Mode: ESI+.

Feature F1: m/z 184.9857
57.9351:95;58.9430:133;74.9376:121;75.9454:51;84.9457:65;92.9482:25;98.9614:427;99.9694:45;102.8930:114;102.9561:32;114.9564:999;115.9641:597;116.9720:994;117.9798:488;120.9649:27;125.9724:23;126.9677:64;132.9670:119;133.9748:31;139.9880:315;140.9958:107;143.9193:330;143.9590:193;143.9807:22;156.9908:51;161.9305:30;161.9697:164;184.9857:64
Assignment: Reads as inorganic or metal-containing ion. RT 5.8 min.

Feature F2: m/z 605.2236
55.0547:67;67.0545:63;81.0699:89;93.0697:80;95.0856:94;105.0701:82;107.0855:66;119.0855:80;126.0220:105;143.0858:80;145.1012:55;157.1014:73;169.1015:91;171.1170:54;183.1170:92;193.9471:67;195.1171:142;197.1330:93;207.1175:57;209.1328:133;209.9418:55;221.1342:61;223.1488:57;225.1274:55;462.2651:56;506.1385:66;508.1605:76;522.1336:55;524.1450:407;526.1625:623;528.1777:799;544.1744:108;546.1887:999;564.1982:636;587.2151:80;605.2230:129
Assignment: Tentative formulas, best first: C31H33N4O9+ (score 0.15, explains 100%). By mass alone: 171.1170 C13H15+, 169.1015 C13H13+, 157.1014 C12H13+, 145.1012 C11H13+, 143.0858 C11H11+, 119.0855 C9H11+, 107.0855 C8H11+, 105.0701 C8H9+, 95.0856 C7H11+, 93.0697 C7H9+, 81.0699 C6H9+, 67.0545 C5H7+, 55.0547 C4H7+. RT 5.8 min.

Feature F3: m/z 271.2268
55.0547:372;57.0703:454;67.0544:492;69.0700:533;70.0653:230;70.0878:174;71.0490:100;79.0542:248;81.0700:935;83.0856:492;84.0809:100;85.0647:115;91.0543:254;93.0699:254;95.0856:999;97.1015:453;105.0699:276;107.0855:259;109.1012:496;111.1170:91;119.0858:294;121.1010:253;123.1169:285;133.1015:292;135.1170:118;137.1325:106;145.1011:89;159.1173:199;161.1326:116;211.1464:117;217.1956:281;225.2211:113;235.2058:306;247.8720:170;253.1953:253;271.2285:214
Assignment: Neutral losses: 2 H2O to 235.2058, CH2O2 to 225.2211, 3 H2O to 217.1956. By mass alone: 137.1325 C10H17+, 123.1169 C9H15+, 111.1170 C8H15+, 109.1012 C8H13+, 97.1015 C7H13+, 95.0856 C7H11+, 85.0647 C5H9O+, 83.0856 C6H11+, 81.0700 C6H9+, 71.0490 C4H7O+, 70.0653 C4H8N+, 69.0700 C5H9+, 67.0544 C5H7+, 57.0703 C4H9+, 55.0547 C4H7+. RT 5.8 min.

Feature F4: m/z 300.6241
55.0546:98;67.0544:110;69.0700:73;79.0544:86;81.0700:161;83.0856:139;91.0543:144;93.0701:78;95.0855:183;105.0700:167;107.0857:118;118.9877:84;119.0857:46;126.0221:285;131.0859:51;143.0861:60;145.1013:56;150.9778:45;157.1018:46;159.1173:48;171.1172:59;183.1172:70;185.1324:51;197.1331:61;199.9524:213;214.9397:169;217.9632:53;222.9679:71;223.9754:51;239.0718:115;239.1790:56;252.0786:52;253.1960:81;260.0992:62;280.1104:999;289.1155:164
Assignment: By mass alone: 95.0855 C7H11+, 93.0701 C7H9+, 91.0543 C7H7+, 83.0856 C6H11+, 81.0700 C6H9+, 79.0544 C6H7+, 69.0700 C5H9+, 67.0544 C5H7+, 55.0546 C4H7+. RT 5.8 min.

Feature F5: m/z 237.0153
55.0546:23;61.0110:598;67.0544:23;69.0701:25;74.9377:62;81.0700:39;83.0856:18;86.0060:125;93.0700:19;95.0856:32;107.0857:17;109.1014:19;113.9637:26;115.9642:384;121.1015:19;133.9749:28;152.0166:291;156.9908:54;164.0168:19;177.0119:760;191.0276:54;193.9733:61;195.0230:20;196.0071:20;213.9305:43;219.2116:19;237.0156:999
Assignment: [M+H]+ of C10H8N2OS2; best candidate, uncertain: 2-(4,5-dihydro-1,3-thiazol-2-yl)-1,3-benzothiazol-6-ol, Oc1ccc2nc(C3=NCCS3)sc2c1. Class: Benzothiazoles. RT 5.9 min.
Possible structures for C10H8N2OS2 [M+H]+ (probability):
51% 2-(4,5-dihydro-1,3-thiazol-2-yl)-1,3-benzothiazol-6-ol, Oc1ccc2nc(C3=NCCS3)sc2c1
49% not listed
Fragment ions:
237.0156: precursor
191.0276: C9H7N2OS+ loss of CH2S
177.0119: C8H5N2OS+ loss of C2H4S
152.0166: C7H6NOS+ loss of C3H3NS
86.0060: C3H4NS+ loss of C7H5NOS
61.0110: C2H5S+ loss of C8H4N2OS

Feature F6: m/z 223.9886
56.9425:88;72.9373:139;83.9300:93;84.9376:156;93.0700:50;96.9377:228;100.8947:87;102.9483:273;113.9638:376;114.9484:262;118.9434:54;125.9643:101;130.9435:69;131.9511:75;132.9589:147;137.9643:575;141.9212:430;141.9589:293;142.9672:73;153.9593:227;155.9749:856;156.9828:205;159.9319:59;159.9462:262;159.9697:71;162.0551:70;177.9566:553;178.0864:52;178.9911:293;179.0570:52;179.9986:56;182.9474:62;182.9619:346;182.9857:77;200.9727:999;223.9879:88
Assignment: Reads as inorganic or metal-containing ion. RT 6.0 min.

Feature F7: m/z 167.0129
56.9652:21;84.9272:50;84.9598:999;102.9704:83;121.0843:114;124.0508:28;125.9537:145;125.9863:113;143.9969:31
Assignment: Reads as inorganic or metal-containing ion. RT 5.9 min.

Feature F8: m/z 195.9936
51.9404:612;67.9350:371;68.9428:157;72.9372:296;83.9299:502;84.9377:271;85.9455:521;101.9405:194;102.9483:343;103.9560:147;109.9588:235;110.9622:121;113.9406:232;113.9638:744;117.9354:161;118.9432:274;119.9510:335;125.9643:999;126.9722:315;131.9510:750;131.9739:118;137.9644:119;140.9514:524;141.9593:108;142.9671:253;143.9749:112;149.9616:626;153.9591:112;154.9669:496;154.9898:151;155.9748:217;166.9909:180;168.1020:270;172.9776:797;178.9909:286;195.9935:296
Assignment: Reads as inorganic or metal-containing ion. RT 5.8 min.

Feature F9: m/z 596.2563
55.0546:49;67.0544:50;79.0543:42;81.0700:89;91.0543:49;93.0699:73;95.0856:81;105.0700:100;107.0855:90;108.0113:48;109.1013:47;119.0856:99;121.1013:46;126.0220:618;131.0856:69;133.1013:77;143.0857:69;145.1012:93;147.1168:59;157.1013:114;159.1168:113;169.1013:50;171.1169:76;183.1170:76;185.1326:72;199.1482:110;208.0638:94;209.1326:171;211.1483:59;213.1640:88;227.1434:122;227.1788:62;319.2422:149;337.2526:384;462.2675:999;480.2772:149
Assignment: Tentative composition C26H46NO10S2+. Class: Steroids and steroid derivatives. RT 6.0 min.
Fragment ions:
337.2526: C24H33O+
319.2422: C24H31+
227.1788: C17H23+
227.1434: C16H19O+
213.1640: C16H21+
211.1483: C16H19+
209.1326: C16H17+
208.0638: C7H14NO4S+
199.1482: C15H19+
185.1326: C14H17+
183.1170: C14H15+
171.1169: C13H15+
169.1013: C13H13+
159.1168: C12H15+
157.1013: C12H13+
147.1168: C11H15+
145.1012: C11H13+
143.0857: C11H11+
133.1013: C10H13+
131.0856: C10H11+
126.0220: C2H8NO3S+
121.1013: C9H13+
119.0856: C9H11+
109.1013: C8H13+
108.0113: C2H6NO2S+
107.0855: C8H11+
105.0700: C8H9+
95.0856: C7H11+
93.0699: C7H9+
91.0543: C7H7+
81.0700: C6H9+
79.0543: C6H7+
67.0544: C5H7+
55.0546: C4H7+

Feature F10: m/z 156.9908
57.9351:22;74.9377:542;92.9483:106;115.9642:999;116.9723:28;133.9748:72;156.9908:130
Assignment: Reads as inorganic or metal-containing ion. RT 5.8 min.

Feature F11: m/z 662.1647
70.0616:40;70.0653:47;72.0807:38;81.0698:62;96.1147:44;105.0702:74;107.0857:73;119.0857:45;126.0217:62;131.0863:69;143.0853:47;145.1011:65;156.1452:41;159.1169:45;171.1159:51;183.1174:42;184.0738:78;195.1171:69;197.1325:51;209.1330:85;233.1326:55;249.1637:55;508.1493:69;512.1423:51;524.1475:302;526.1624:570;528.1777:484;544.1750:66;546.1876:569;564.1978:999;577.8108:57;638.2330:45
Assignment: By mass alone: 145.1011 C11H13+, 131.0863 C10H11+, 107.0857 C8H11+, 105.0702 C8H9+, 81.0698 C6H9+. RT 5.9 min.

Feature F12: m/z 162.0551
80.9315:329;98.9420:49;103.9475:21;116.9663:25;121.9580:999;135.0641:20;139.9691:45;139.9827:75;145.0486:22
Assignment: Ion formula C9H8NO2+; adduct and structure open. A better scan would help confirm this. Some main peaks are unassigned, so the spectrum may be mixed. RT 5.9 min.

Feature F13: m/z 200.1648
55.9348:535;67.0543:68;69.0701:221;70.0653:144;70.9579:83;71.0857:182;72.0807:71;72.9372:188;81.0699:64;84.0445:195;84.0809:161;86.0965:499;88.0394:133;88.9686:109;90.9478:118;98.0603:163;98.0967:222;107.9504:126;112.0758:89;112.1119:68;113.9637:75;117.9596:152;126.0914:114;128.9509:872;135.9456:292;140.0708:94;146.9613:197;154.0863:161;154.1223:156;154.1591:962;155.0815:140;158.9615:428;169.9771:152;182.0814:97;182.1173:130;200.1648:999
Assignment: Ion formula C11H22NO2+; adduct and structure open. RT 6.0 min.

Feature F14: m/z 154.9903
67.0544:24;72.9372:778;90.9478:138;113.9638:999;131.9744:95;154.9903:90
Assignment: Reads as inorganic or metal-containing ion. RT 5.9 min.

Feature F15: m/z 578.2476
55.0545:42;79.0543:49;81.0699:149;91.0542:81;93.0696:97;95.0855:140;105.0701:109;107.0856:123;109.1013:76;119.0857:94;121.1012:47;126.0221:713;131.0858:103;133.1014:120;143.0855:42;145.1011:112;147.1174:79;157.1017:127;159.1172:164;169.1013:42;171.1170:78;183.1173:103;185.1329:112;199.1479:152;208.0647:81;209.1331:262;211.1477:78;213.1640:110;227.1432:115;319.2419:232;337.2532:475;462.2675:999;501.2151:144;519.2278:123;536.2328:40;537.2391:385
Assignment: Tentative composition C26H44NO9S2+. Class: Steroids and steroid derivatives. RT 6.0 min.
Fragment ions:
501.2151: C24H37O9S+ loss of C2H7NS
337.2532: C24H33O+
319.2419: C24H31+
227.1432: C16H19O+
213.1640: C16H21+
211.1477: C16H19+
209.1331: C16H17+
208.0647: C7H14NO4S+
199.1479: C15H19+
185.1329: C14H17+
183.1173: C14H15+
171.1170: C13H15+
169.1013: C13H13+
159.1172: C12H15+
157.1017: C12H13+
147.1174: C11H15+
145.1011: C11H13+
143.0855: C11H11+
133.1014: C10H13+
131.0858: C10H11+
126.0221: C2H8NO3S+
121.1012: C9H13+
119.0857: C9H11+
109.1013: C8H13+
107.0856: C8H11+
105.0701: C8H9+
95.0855: C7H11+
93.0696: C7H9+
91.0542: C7H7+
81.0699: C6H9+
79.0543: C6H7+
55.0545: C4H7+

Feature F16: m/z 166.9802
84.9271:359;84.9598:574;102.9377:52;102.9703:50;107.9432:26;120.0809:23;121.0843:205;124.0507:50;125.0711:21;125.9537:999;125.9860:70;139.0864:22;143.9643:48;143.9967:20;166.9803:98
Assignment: Reads as inorganic or metal-containing ion. RT 5.8 min.

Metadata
Source: Mus musculus
Acquired on: Q Exactive
Treatment: Trypanosoma cruzi infection
Method: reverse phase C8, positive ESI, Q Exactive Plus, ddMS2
Material: colon contents
Time: 12 days post infection
Title: Mice GIMap Large-Intestine Positive
